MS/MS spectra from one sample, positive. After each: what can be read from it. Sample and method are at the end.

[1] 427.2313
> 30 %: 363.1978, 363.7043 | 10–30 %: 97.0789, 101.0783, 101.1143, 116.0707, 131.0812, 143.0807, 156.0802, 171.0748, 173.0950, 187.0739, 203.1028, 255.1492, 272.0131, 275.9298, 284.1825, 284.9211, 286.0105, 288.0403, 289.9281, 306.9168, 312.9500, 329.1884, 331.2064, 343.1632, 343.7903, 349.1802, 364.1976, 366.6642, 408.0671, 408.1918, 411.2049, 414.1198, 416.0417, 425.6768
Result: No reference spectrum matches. No formula scored well. Losses from the precursor: C6H6 to 349.1802. Low-mass fragments fit 116.0707 C5H10NO2+. RT 150 s.

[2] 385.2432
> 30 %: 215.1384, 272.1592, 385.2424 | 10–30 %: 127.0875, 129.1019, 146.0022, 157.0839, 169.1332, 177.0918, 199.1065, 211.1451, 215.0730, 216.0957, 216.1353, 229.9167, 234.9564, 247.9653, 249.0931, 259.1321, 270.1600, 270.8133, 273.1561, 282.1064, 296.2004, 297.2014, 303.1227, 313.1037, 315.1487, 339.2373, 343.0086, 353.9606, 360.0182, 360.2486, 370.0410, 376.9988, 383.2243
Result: Tentative composition C18H33N4O5+. A better scan would help confirm this. RT 186 s.
Fragment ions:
- 385.2424: C18H33N4O5+ (precursor)
- 339.2373: C17H31N4O3+ (CH2O2 lost)
- 272.1592: C12H22N3O4+ (C6H11NO lost)
- 270.1600: C16H20N3O+ (C2H13NO4 lost)
- 259.1321: C16H19O3+ (C2H14N4O2 lost)
- 216.0957: C8H14N3O4+ (C10H19NO lost)
- 215.1384: C10H19N2O3+ (C8H14N2O2 lost)
- 211.1451: C11H19N2O2+ (C7H14N2O3 lost)
- 199.1065: C9H15N2O3+ (C9H18N2O2 lost)
- 177.0918: C11H13O2+
- 169.1332: C9H17N2O+
- 129.1019: C6H13N2O+
- 127.0875: C6H11N2O+

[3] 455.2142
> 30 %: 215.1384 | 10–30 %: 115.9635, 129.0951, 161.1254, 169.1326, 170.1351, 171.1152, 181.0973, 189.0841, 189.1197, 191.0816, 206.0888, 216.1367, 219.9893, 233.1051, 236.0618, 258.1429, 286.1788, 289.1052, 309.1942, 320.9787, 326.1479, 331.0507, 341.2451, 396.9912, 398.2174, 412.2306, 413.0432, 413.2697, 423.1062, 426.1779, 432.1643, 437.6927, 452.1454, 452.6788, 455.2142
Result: Ion C20H31N4O8+, likely [M+H]+ of C20H30N4O8; structure open. A better scan would help confirm this. RT 156 s.
Fragment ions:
- 455.2142: C20H31N4O8+ (precursor)
- 326.1479: C18H20N3O3+ (C2H11NO5 lost)
- 309.1942: C15H25N4O3+ (C5H6O5 lost)
- 258.1429: C11H20N3O4+ (C9H11NO4 lost)
- 216.1367: C14H18NO+
- 215.1384: C10H19N2O3+
- 191.0816: C10H11N2O2+
- 181.0973: C9H13N2O2+
- 171.1152: C13H15+
- 169.1326: C9H17N2O+
Structure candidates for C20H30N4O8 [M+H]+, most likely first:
- CC(C)C(NC(=O)C1CCCN1C(=O)C(CCC(=O)O)NC(=O)C1CCC(=O)N1)C(=O)O (in silico), p=0.18
- something else, p=0.82

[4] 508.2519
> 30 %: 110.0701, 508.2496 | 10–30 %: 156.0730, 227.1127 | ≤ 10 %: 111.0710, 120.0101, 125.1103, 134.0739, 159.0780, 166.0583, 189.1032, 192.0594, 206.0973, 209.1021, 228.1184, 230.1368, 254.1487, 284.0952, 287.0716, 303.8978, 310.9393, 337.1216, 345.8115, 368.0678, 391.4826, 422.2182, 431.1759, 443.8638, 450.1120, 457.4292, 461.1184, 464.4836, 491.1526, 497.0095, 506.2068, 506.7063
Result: Ion C22H34N7O7+, likely [M+H]+ of C22H33N7O7; structure open. Class: Polypeptides. A better scan would help confirm this. RT 153 s.
Fragment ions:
- 508.2496: C22H34N7O7+ (precursor)
- 422.2182: C18H28N7O5+ (C4H6O2 lost)
- 337.1216: C13H17N6O5+ (C9H17NO2 lost)
- 254.1487: C12H20N3O3+
- 189.1032: C11H13N2O+
- 110.0701: C5H8N3+
Structure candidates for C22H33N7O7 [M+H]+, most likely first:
- CC(C)CC(NC(=O)CNC(=O)C1CCC(=O)N1)C(=O)NC(Cc1cnc[nH]1)C(=O)NC(C)C(=O)O (in silico), p=0.06
- CCC(C)C(NC(=O)CNC(=O)C1CCC(=O)N1)C(=O)NC(Cc1cnc[nH]1)C(=O)NC(C)C(=O)O (in silico), p=0.04
- something else, p=0.90

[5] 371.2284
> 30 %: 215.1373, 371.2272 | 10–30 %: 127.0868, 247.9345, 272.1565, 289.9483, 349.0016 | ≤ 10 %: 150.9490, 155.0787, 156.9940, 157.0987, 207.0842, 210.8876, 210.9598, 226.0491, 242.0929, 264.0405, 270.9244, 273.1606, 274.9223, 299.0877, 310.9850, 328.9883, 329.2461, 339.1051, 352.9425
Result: Ion C17H31N4O5+, likely [M+H]+ of C17H30N4O5; structure open. Class: Polypeptides. A better scan would help confirm this. RT 139 s.
Fragment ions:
- 371.2272: C17H31N4O5+ (precursor)
- 215.1373: C10H19N2O3+ (C7H12N2O2 lost)
- 127.0868: C6H11N2O+
Structure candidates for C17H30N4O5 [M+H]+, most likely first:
- CC(C)C(N)C(=O)NCC(=O)N1CCCC1C(=O)NC(C(=O)O)C(C)C (in silico), p=0.18
- something else, p=0.82

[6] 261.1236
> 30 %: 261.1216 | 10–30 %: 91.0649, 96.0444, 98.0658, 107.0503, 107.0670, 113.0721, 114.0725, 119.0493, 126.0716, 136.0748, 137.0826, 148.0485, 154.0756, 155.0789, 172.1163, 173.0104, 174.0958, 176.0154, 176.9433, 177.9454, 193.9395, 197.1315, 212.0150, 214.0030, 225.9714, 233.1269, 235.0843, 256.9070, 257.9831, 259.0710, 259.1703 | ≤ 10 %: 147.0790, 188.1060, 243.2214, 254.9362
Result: Tentatively cyclo(tyrosyl-prolyl), O=C1NC(Cc2ccc(O)cc2)C(=O)N2CCCC12 or a related isomer (C14H16N2O3, [M+H]+). RT 110 s.

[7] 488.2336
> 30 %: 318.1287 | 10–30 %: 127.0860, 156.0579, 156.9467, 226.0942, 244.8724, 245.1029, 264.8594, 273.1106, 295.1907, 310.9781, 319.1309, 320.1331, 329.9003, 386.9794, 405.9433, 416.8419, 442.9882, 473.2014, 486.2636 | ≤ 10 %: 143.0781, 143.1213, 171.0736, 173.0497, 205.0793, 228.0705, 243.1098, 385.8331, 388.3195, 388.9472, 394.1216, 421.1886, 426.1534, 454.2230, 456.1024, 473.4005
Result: Likely Cc1ncsc1-c1ccc(CNC(=O)C2CC(O)CN2C(=O)C(NC(=O)CN)C(C)(C)C)cc1 or a close isomer (C24H33N5O4S, [M+H]+). RT 87 s.

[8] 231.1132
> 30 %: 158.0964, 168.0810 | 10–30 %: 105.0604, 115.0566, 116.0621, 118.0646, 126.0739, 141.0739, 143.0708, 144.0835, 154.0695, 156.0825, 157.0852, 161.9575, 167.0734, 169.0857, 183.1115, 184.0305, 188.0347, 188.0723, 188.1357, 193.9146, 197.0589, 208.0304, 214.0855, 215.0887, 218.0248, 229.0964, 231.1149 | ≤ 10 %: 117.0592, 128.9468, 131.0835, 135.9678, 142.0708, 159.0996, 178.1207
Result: The ion is C13H15N2O2+. RT 147 s.

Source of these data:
Source: Streptococcus vestibularis
Instrument: maXis
Material: biofilm extract
Project: LCMS data from oral isolates during in vitro metabolism of sugar and lactate
Keywords: oral bacteria
MassIVE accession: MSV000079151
